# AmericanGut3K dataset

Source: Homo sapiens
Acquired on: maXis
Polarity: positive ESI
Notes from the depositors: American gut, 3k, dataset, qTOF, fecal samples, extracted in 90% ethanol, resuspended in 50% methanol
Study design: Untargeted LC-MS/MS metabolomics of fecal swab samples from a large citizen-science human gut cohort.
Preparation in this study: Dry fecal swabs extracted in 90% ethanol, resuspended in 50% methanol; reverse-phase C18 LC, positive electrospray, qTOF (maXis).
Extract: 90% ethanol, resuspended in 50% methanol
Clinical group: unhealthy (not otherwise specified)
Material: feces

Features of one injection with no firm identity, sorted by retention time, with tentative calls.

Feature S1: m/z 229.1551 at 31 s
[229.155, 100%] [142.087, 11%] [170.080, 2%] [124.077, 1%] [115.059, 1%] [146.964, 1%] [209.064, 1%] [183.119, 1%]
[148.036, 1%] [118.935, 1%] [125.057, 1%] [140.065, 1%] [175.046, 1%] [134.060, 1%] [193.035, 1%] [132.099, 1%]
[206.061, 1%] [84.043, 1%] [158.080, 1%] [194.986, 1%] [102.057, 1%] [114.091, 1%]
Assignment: [M]+ of C11H21N2O3; best candidate, uncertain: Tmap, CC(C(=O)N1CCCC1C(=O)[O-])[N+](C)(C)C. This scan alone may not settle the call. Estimated probability 0.63.
Fragment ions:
- 229.155 precursor
- 142.087 C7H12NO2+
- 134.060 C8H8NO+
- 124.077 C7H10NO+
- 114.091 C6H12NO+
Chance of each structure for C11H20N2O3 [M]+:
- Tmap, CC(C(=O)N1CCCC1C(=O)[O-])[N+](C)(C)C, p=63%
- not listed, p=37%

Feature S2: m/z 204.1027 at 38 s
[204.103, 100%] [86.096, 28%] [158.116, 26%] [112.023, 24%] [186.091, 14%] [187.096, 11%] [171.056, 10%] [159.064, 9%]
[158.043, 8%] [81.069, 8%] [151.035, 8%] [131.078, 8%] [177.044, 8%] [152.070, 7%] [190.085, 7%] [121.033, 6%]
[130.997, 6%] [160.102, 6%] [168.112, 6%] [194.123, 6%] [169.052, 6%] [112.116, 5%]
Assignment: Best ion formula, uncertain: C12H14NO2+. This scan alone may not settle the call.

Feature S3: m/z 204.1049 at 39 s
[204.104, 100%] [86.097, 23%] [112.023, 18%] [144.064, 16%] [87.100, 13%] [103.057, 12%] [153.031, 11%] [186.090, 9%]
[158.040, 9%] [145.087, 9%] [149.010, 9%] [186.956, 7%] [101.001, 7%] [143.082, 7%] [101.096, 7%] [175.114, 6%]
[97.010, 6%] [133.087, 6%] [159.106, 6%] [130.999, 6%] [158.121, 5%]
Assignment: Small ions: 101.096 C6H13O+.

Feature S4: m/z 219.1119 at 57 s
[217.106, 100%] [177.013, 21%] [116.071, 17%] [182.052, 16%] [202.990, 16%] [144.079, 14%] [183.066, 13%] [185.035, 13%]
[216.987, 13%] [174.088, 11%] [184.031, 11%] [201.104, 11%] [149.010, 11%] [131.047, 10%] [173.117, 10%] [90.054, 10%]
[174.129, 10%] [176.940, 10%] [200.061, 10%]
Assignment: Best ion formula, uncertain: C12H15N2O2+. This scan alone may not settle the call.

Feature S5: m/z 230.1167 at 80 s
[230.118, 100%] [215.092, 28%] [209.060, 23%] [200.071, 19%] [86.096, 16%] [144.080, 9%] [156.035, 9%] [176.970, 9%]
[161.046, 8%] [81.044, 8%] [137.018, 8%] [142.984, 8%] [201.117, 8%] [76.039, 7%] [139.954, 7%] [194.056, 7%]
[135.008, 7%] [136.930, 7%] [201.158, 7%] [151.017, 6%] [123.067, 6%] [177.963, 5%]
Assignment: Best ion formula, uncertain: C14H16NO2+. This scan alone may not settle the call.

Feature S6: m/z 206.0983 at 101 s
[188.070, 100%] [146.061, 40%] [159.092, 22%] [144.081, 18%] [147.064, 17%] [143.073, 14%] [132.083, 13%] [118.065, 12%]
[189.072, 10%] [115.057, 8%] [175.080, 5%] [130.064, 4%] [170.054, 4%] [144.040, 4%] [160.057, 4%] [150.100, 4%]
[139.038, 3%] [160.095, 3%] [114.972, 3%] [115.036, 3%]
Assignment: Small ions: 144.081 C10H10N+, 118.065 C8H8N+.

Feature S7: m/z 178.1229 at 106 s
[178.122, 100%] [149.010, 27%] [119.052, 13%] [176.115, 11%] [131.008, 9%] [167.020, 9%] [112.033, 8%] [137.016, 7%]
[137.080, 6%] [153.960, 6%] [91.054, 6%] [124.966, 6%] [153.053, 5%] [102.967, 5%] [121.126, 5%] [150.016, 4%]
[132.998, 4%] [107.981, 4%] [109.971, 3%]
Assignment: Ion formula C11H16NO+; adduct and structure open. This scan alone may not settle the call.

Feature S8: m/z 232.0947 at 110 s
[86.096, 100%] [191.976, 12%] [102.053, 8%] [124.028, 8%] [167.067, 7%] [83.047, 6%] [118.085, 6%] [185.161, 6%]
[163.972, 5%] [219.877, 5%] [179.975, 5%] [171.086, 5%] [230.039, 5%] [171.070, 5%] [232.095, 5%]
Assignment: C11H15NNaO3+; most likely C11H15NO3 as [M+Na]+. No structure assigned. Another ion of the same compound would help confirm this. Estimated probability 0.78.
Fragment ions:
- 232.095 precursor
- 86.096 C5H12N+
- 83.047 C3H8NaO+

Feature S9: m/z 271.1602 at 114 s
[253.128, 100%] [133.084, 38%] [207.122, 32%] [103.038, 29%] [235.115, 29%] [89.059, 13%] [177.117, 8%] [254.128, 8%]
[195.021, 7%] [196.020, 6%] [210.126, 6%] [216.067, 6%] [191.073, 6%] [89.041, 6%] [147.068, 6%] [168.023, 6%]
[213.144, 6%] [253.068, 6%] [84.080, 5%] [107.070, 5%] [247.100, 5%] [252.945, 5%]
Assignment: No annotation.

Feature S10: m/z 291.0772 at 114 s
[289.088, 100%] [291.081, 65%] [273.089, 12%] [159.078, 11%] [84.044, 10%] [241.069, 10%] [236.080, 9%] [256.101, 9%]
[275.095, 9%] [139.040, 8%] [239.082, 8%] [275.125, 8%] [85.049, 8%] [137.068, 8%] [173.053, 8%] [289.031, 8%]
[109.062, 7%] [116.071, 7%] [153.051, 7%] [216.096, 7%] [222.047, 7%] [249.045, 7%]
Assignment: Small ions: 116.071 C5H10NO2+, 84.044 C4H6NO+.

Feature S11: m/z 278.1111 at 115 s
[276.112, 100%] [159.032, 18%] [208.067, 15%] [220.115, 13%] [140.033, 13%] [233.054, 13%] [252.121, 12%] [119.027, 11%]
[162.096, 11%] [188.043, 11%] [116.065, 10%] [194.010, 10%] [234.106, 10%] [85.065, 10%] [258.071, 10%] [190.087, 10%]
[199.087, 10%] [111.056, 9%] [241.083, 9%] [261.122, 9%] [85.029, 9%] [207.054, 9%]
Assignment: Losses from the precursor: C2H7N to 233.054. Small ions: 85.065 C5H9O+.

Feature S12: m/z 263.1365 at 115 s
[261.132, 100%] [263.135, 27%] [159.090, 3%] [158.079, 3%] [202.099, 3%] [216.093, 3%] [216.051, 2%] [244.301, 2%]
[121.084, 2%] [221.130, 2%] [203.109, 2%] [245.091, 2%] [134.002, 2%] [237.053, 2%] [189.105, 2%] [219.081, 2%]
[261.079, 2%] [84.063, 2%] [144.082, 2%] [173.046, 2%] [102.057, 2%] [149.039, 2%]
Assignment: Best ion formula, uncertain: C12H20N2NaO3+. Another ion of the same compound would help confirm this.

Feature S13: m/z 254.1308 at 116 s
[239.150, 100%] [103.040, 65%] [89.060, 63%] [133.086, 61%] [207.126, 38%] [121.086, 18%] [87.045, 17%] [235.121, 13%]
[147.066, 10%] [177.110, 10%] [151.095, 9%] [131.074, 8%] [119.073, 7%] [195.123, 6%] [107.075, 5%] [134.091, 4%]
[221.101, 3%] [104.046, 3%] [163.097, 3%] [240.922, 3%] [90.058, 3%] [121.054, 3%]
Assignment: Unassigned.

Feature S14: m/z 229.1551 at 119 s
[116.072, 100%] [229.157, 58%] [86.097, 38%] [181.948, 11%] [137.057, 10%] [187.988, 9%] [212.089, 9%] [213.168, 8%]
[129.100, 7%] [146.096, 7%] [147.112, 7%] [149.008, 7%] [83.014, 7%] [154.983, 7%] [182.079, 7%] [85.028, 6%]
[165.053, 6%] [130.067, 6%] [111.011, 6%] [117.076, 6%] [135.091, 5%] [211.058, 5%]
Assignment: Small ions: 86.097 C5H12N+, 85.028 C4H5O2+. Possible markers: 86.097 (leucine or isoleucine immonium).

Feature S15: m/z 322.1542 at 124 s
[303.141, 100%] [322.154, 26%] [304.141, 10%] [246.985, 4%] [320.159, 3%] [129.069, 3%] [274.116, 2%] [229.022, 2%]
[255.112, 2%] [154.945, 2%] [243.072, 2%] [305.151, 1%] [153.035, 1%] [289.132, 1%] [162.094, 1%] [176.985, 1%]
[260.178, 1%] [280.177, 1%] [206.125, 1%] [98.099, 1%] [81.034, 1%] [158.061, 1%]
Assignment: Best ion formula, uncertain: C19H20N3O2+. This scan alone may not settle the call.
